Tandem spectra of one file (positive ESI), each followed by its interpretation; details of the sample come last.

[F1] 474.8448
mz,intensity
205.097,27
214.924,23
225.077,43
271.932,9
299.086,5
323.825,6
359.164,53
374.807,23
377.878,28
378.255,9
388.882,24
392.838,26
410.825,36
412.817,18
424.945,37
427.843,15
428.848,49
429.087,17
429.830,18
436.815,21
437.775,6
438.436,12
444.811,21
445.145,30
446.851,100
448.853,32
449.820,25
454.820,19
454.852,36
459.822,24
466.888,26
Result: Mass differences fit CO to 446.851, CH2O2 + H2O to 410.825. Observed at 1.3 min.

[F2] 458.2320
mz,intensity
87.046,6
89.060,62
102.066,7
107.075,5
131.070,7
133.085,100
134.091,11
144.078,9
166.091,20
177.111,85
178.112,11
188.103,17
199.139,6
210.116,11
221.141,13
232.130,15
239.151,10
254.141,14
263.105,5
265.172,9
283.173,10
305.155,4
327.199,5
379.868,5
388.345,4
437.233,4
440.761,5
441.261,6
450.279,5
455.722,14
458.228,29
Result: No annotation. Observed at 3.3 min.

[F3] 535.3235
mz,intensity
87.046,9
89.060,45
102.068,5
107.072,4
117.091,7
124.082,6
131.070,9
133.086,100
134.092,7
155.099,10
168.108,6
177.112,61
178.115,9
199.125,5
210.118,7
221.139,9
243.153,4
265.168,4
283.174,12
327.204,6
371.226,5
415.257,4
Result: No annotation. Observed at 3.9 min.

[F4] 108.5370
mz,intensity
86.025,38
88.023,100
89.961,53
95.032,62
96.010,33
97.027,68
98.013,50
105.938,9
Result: No annotation. Observed at 5.7 min.

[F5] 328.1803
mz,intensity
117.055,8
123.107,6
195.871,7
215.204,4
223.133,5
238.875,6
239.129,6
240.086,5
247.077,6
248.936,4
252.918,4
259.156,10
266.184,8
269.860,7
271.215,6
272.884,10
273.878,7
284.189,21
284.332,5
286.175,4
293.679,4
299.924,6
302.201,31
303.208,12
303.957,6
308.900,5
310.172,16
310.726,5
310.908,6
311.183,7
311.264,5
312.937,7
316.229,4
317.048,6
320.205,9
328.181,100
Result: Mass differences fit H2O to 310.172, CO2 to 284.189. Observed at 5.7 min.

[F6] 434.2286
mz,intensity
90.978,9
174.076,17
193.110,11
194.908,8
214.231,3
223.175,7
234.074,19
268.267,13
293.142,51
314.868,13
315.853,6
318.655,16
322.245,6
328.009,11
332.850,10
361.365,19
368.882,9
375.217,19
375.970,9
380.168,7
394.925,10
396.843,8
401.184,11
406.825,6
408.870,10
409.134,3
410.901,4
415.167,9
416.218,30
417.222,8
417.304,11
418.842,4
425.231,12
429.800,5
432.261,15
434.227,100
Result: Mass differences fit H2O to 416.218. Tentative formulas, best first: C18H38NNaO7P+ (score 0.36, explains 46%); C22H32N3O6+ (score 0.15, explains 42%). Observed at 6.4 min.

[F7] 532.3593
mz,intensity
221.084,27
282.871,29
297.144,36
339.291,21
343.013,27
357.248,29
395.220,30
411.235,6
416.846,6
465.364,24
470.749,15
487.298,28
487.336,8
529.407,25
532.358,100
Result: Mass differences fit CH3NO to 487.336, C2H7N to 487.298. Observed at 8.3 min.

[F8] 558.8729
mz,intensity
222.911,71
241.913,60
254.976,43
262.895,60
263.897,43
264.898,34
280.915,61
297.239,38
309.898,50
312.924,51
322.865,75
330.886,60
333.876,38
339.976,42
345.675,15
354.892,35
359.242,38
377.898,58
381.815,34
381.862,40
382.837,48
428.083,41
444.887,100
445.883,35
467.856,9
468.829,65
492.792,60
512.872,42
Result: Mass differences fit CH2O2 to 512.872, C6H8O6 to 382.837. Observed at 9.8 min.

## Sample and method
Organism: Homo sapiens
Instrument: maXis
Clinical group: healthy
Extract: ethanol-water 1:1
Material: facial skin swab
Method: C18 reverse phase, ESI positive, maXis
Dataset: Shiseido skin samples
